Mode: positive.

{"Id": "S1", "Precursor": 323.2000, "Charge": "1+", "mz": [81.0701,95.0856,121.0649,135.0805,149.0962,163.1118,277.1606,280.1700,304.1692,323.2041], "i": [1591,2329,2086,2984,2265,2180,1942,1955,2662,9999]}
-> Tentative composition C22H27O2+. RT = 225 s.
Fragment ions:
81.0701 C6H9+
95.0856 C7H11+
121.0649 C8H9O+
135.0805 C9H11O+
149.0962 C10H13O+
163.1118 C11H15O+
277.1606 C20H21O+ loss of C2H6O
323.2041 C22H27O2+ (precursor)

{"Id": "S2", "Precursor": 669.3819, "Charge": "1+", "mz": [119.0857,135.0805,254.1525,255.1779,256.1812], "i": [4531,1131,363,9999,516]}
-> By mass alone: 119.0857 C9H11+. Tentative formulas, best first: C39H57O7S+ (score 0.19, explains 97%). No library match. RT = 232 s

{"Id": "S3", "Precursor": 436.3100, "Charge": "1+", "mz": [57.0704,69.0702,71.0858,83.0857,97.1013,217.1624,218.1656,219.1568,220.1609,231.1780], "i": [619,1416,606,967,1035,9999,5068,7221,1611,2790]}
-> By mass alone: 97.1013 C7H13+, 83.0857 C6H11+, 71.0858 C5H11+, 69.0702 C5H9+, 57.0704 C4H9+. Formula: undetermined. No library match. RT = 225 s

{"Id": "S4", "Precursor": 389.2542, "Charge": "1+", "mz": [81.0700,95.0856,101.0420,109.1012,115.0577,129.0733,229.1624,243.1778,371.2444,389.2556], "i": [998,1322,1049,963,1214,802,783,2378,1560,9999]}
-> Precursor loses H2O to 371.2444. Tentative formulas, best first: C21H41O2S2+ (score 0.59, explains 96%). The first would be C21H40O2S2 as [M+H]+. Under C21H41O2S2+: fragments: 371.2444 C21H39OS2+, 243.1778 C14H27OS+, 229.1624 C13H25OS+, 129.0733 C7H13S+, 115.0577 C6H11S+, 109.1012 C8H13+, 101.0420 C5H9S+, 95.0856 C7H11+, 81.0700 C6H9+. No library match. RT = 228 s

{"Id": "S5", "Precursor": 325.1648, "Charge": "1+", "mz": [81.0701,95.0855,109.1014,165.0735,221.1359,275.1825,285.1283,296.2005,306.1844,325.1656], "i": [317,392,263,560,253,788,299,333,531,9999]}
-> By mass alone: 109.1014 C8H13+, 95.0855 C7H11+, 81.0701 C6H9+. Formula: undetermined. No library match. RT = 231 s

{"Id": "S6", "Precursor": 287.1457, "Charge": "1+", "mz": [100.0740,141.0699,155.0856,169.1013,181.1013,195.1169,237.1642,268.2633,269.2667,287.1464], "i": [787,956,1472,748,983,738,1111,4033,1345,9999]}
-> By mass alone: 169.1013 C13H13+, 155.0856 C12H11+, 141.0699 C11H9+. Formula: undetermined. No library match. RT = 227 s

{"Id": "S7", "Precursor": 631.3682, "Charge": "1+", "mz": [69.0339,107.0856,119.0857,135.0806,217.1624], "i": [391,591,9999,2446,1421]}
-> Tentative composition C32H55O12+. This ion alone may not settle the call. RT = 232 s.
Fragment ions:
107.0856 C8H11+
119.0857 C9H11+
135.0806 C9H11O+

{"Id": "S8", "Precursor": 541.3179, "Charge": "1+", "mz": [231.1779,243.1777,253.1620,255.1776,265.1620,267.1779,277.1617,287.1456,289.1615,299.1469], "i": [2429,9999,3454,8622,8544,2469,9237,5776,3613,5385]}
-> Formula: undetermined. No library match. RT = 227 s

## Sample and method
Source given for the study: environmental samples
Mass spectrometer: Q Exactive
Preparation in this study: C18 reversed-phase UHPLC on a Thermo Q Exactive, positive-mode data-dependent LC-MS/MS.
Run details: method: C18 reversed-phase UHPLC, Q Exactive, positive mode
Data set: EMP 500 Metabolomics
Keywords: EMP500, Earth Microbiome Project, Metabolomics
